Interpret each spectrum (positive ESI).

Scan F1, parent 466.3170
strong (>30%): 209.134 [C16H17+] 213.159 319.240 [C24H31+ loss of C2H13NO6] 337.254 [C24H33O+ loss of C2H11NO5] 412.284 [C26H38NO3+ loss of 3 H2O]
medium (5-30%): 158.083 159.117 [C12H15+] 171.114 199.147 [C15H19+] 215.178 [C16H23+] 227.149 244.166 295.210 [C14H31O6+ loss of C12H13N] 304.191 [C18H26NO3+ loss of C8H18O3] 320.244 338.257 370.222 [C19H32NO6+ loss of C7H12] 413.285
-> Tentatively glycocholic acid, CC(CCC(=O)NCC(=O)O)C1CCC2C3C(O)CC4CC(O)CCC4(C)C3CC(O)C12C (C26H43NO6, [M+H]+). Confidence 0.53. RT = 3.6 min.
Ranked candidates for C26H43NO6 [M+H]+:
- glycocholic acid, CC(CCC(=O)NCC(=O)O)C1CCC2C3C(O)CC4CC(O)CCC4(C)C3CC(O)C12C: 53%
- CC(CCC(=O)NCC(=O)O)C1CCC2C3(O)CCC4CC(O)CCC4(C)C3CC(O)C12C: 6%
- other: 41%

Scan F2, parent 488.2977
strong (>30%): 488.296 [precursor]
medium (5-30%): 141.096 158.075 175.091 217.116 229.845 244.169 245.117 260.159 266.137 285.173 [C15H25O5+] 341.178 354.228 396.228 405.198 413.303 [C25H42NaO3+ loss of CHNO3] 414.255 470.313
-> Tentatively glycocholic acid, CC(CCC(=O)NCC(=O)O)C1CCC2C3C(O)CC4CC(O)CCC4(C)C3CC(O)C12C or a related isomer (C26H43NO6, [M+Na]+). Class: Steroids and steroid derivatives. A better scan would help confirm this. Confidence 0.53. RT = 3.6 min

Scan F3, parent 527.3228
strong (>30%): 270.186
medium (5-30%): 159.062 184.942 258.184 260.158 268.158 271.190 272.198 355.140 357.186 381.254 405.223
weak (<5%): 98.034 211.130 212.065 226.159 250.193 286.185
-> Ion formula probably C26H48NaO9+. A better scan would help confirm this. Much of the strong signal is not assigned to this ion. RT = 4.3 min

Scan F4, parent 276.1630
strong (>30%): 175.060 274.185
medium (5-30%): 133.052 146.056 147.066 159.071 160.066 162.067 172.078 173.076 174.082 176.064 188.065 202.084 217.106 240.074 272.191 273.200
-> Ion formula C16H22NO3+; adduct and structure open. A better scan would help confirm this. Much of the strong signal is not assigned to this ion. RT = 4.3 min

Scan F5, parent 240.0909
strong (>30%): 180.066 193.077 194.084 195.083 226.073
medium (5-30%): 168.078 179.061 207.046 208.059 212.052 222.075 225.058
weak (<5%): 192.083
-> Likely calcium adduct ion: CaC10H18NO3+. A better scan would help confirm this. Confidence 0.68. RT = 4.3 min

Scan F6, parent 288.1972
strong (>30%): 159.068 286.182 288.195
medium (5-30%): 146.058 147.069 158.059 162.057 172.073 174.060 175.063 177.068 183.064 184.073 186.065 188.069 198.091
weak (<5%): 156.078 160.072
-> Ion formula C18H26NO2+; adduct and structure open. RT = 4.4 min

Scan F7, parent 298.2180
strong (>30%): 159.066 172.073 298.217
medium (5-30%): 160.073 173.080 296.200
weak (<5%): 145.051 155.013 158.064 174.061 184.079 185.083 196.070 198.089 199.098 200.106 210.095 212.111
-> Ion formula C20H28NO+; adduct and structure open. RT = 4.5 min

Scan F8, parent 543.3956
strong (>30%): 272.201 [C18H26NO+]
medium (5-30%): 270.184 [C18H24NO+] 271.187 273.204
-> Ion formula probably C36H51N2O2+. Confidence 0.76. RT = 4.5 min

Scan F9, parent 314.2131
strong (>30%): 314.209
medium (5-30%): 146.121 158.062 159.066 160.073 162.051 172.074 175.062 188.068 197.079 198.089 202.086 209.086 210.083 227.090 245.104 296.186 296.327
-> Ion formula probably C20H28NO2+. RT = 4.6 min

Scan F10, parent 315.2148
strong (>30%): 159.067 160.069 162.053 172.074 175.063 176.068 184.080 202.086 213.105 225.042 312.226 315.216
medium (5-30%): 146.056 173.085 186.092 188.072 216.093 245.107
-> Ion formula probably C20H28NO2+. What was isolated is the M+1 isotope of that ion. RT = 4.7 min

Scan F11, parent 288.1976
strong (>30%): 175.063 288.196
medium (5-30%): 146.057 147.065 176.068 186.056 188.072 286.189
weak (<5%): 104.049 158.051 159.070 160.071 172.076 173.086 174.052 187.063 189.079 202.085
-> Likely magnesium adduct ion: MgC14H29N2ONa+. Confidence 0.58. RT = 4.7 min

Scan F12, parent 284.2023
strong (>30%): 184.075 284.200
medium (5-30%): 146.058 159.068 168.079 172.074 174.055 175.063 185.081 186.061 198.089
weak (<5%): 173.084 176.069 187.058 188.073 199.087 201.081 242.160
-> Likely calcium adduct ion: CaC13H30N3O+. Confidence 0.91. RT = 4.7 min

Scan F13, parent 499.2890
strong (>30%): 211.129 [C10H20NaO3+] 329.158 353.228 [C18H34NaO5+ loss of C6H10O4] 499.285 [precursor]
medium (5-30%): 83.048 177.002 183.103 [C10H15O3+] 241.875 245.107 252.264 330.159 353.051 354.236 355.236 356.246 357.183 358.187 387.195 [C17H32NaO8+ loss of C7H12O]
-> Likely formula C24H44O9 ([M+Na]+, ion C24H44NaO9+). A better scan would help confirm this. Confidence 0.84. RT = 4.9 min.
Ranked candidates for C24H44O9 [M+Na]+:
- CCCCCCCC(CC(=O)O)OC(=O)CC(CCCCC)OC1OC(C)C(O)C(O)C1O: 22%
- other: 78%

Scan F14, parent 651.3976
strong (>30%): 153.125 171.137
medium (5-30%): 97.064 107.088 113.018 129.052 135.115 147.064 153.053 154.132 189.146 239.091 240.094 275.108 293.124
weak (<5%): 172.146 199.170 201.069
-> Ion formula C32H59O13+; adduct and structure open. Much of the strong signal is not assigned to this ion. RT = 4.9 min

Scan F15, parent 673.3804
strong (>30%): 315.104 381.262 527.321 673.375 [precursor]
medium (5-30%): 85.028 201.000 [C5H6NaO7+] 211.129 [C10H20NaO3+] 227.097 245.035 253.115 263.044 316.108 333.113 382.272 503.245 504.254 528.318 561.295
-> Tentatively Rha-Rha-C10-C10, CCCCCCCC(CC(=O)O)OC(=O)CC(CCCCCCC)OC1OC(C)C(O)C(O)C1OC1OC(C)C(O)C(O)C1O or a related isomer (C32H58O13, [M+Na]+). Class: Fatty Acyls. Confidence 0.63. RT = 5.0 min.
Ranked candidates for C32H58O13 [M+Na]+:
- Rha-Rha-C10-C10, CCCCCCCC(CC(=O)O)OC(=O)CC(CCCCCCC)OC1OC(C)C(O)C(O)C1OC1OC(C)C(O)C(O)C1O: 63%
- CCCCCCCC(CC(=O)O)OC(=O)CC(CCCCCCC)OC1OC(C)C(O)C(OC2OC(C)C(O)C(O)C2O)C1O: 6%
- CCCCCCCC(CC(=O)O)OC(=O)CC(CCCCCCC)OC1(OC2OC(C)C(O)C(O)C2O)COC(C)C(O)C1O: 5%
- CCCCCC(C)C(CC(=O)O)OC(=O)CC(OC1OC(C)C(O)C(O)C1OC1OC(C)C(O)C(O)C1O)C(C)CCCCC: 4%
- other: 22%

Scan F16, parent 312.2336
strong (>30%): 159.068 172.074 [C11H10NO+ loss of C10H20] 310.218 312.232 [precursor]
medium (5-30%): 160.070 173.081 175.063 184.074 [C12H10NO+ loss of C9H20] 185.080 186.090 [C12H12NO+ loss of C9H18] 198.092 [C13H12NO+ loss of C8H18] 210.093 212.104
weak (<5%): 146.060 [C9H8NO+ loss of C12H22] 183.069 188.074 214.123 [C14H16NO+ loss of C7H14] 228.149
-> Ion formula probably C21H30NO+. A better scan would help confirm this. Confidence 0.64. RT = 5.0 min

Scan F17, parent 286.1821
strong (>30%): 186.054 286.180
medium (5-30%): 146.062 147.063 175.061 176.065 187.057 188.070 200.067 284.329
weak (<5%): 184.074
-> Likely calcium adduct ion: CaC15H29NNa+. Confidence 0.79. RT = 5.0 min

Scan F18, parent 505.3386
strong (>30%): 135.117 [C10H15+] 153.126 [C10H17O+]
medium (5-30%): 81.068 [C6H9+] 109.095 154.132 171.136 [C10H19O2+] 189.146 [C10H21O3+] 440.144
weak (<5%): 115.080 143.094
-> Likely Rha-C10-C10, CCCCCCCC(CC(=O)O)OC(=O)CC(CCCCCCC)OC1OC(C)C(O)C(O)C1O or a close isomer (C26H48O9, [M+H]+). Class: Fatty Acyls. Confidence 0.75. RT = 5.0 min.
Ranked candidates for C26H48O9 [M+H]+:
- Rha-C10-C10, CCCCCCCC(CC(=O)O)OC(=O)CC(CCCCCCC)OC1OC(C)C(O)C(O)C1O: 75%
- other: 25%

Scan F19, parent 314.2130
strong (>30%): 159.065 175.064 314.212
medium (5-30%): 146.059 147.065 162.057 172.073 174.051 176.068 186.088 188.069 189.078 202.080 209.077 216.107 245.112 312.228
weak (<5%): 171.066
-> Ion formula probably C20H28NO2+. A better scan would help confirm this. RT = 5.1 min

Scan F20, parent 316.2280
strong (>30%): 159.068 175.062 314.211 316.223 [precursor]
medium (5-30%): 120.021 146.058 [C9H8NO+ loss of C11H22O] 147.063 161.046 162.056 [C9H8NO2+ loss of C11H22] 172.073 174.052 176.075 186.052 188.073 [C11H10NO2+ loss of C9H20] 189.077 199.089 202.084 [C12H12NO2+ loss of C8H18] 243.145
-> Likely formula C20H29NO2 ([M+H]+, ion C20H30NO2+). Confidence 0.92. RT = 5.1 min.
Ranked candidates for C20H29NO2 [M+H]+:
- 1-hydroxy-2-undecylquinolin-4-one, CCCCCCCCCCCc1cc(=O)c2ccccc2n1O: 46%
- 3-hydroxy-2-undecyl-1H-quinolin-4-one, CCCCCCCCCCCc1[nH]c2ccccc2c(=O)c1O: 6%
- 2-decyl-1-hydroxy-3-methylquinolin-4-one, CCCCCCCCCCc1c(C)c(=O)c2ccccc2n1O: 4%
- other: 44%

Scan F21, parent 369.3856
strong (>30%): 324.324 [C21H42NO+ loss of C2H7N]
medium (5-30%): 91.056 100.115 142.156 159.006 171.006 268.252 325.330 369.384 [precursor]
weak (<5%): 113.126 173.022 174.072 327.334 354.323 367.131
-> Ion formula probably C23H49N2O+. Confidence 0.60. RT = 5.2 min.
Ranked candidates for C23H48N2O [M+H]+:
- Stearamidopropyl dimethylamine, CCCCCCCCCCCCCCCCCC(=O)NCCCN(C)C: 36%
- N-[3-(dimethylamino)propyl]-16-methylheptadecanamide, CC(C)CCCCCCCCCCCCCCC(=O)NCCCN(C)C: 5%
- other: 59%

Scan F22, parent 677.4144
strong (>30%): 95.083 111.041 135.118 [C10H15+] 153.126 [C10H17O+] 171.139 [C10H19O2+] 179.140 181.158 [C12H21O+] 199.168 [C12H23O2+] 239.092 [C12H15O5+]
medium (5-30%): 129.058 153.051 161.134 [C12H17+] 163.147 [C12H19+] 172.140 189.148 [C10H21O3+] 201.090 [C13H13O2+] 213.068 [C17H9+] 293.125 [C12H21O8+]
-> Ion formula probably C34H61O13+. A better scan would help confirm this. Confidence 0.64. RT = 5.3 min.
Ranked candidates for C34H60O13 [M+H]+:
- CCCCCC=CCCC(CC(=O)OC(CCCCCCC)CC(=O)O)OC1OC(C)C(O)C(O)C1OC1OC(C)C(O)C(O)C1O: 17%
- CCCCCCC=CCC(CC(=O)O)OC(=O)CC(CCCCCCC)OC1OC(C)C(O)C(O)C1OC1OC(C)C(O)C(O)C1O: 6%
- other: 77%

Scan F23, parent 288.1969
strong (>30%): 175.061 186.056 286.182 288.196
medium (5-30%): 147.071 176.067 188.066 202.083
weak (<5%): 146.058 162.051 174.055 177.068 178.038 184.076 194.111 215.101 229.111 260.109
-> Ion formula C18H26NO2+; adduct and structure open. RT = 5.3 min

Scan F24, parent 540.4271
strong (>30%): 283.262 [C18H35O2+] 340.322 [C21H42NO2+] 341.323
medium (5-30%): 81.068 102.091 [C5H12NO+] 123.116 [C9H15+] 203.020 205.041 270.176 283.107 284.272 287.167 292.081 327.184 [C17H27O6+] 366.337 [C23H44NO2+ loss of C8H14O4] 367.339 371.209 397.256 [C22H37O6+ loss of C9H21N]
-> Likely formula C31H57NO6 ([M+H]+, ion C31H58NO6+). Class: Fatty Acyls. Confidence 0.77. RT = 5.3 min.
Ranked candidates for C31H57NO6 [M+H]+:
- CCCCCCCCCCCCCCCC(=O)OCCN1C(C)(C)CC(OC(=O)CCC(=O)O)CC1(C)C (in silico): 23%
- other: 77%

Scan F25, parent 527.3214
strong (>30%): 211.131 357.187 381.263 527.321 [precursor]
medium (5-30%): 187.056 245.107 305.125 [C13H21O8+] 358.192 382.263
weak (<5%): 169.045 [C6H10NaO4+] 203.086 [C16H11+] 209.086 245.032 263.041 331.148 359.187 365.923 383.263 [C18H39O8+ loss of C8H9NaO]
-> Likely Rha-C10-C10, CCCCCCCC(CC(=O)O)OC(=O)CC(CCCCCCC)OC1OC(C)C(O)C(O)C1O or a close isomer (C26H48O9, [M+Na]+). Confidence 0.78. RT = 5.3 min.
Ranked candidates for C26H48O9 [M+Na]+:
- Rha-C10-C10, CCCCCCCC(CC(=O)O)OC(=O)CC(CCCCCCC)OC1OC(C)C(O)C(O)C1O: 78%
- other: 22%

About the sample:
Sample origin: Pseudomonas aeruginosa
MS platform: microTOF LC
Preparation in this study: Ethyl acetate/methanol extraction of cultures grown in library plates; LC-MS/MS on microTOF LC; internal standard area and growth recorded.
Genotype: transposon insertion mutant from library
Strain: PA14
Extract: ethyl acetate/methanol
Study: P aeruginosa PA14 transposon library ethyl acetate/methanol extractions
